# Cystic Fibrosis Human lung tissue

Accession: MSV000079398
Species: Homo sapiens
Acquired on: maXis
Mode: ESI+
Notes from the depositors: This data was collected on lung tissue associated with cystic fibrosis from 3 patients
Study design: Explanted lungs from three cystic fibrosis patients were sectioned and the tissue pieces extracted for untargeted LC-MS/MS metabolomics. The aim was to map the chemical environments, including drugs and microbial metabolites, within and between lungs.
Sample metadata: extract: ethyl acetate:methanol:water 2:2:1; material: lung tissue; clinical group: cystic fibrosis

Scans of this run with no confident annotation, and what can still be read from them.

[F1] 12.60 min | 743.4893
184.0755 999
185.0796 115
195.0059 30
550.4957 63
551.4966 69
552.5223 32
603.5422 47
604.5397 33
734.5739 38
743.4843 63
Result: Tentative formulas, best first: C40H72O10P+ (score 0.12, explains 93%). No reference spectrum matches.

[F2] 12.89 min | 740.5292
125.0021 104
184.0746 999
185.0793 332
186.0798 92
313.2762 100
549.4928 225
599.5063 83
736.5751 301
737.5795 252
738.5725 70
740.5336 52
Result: Best ion formula, uncertain: C41H75NO8P+. This scan alone may not settle the call.
Assigned peaks: m/z 313.2762 C19H37O3+; m/z 549.4928 C35H65O4+; m/z 599.5063 C39H67O4+

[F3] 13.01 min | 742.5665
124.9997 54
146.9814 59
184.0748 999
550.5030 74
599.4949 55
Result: C42H81NO7P+; most likely C42H80NO7P as [M+H]+. No structure assigned. This scan alone may not settle the call.
Assigned peaks: m/z 550.5030 C31H69NO4P+
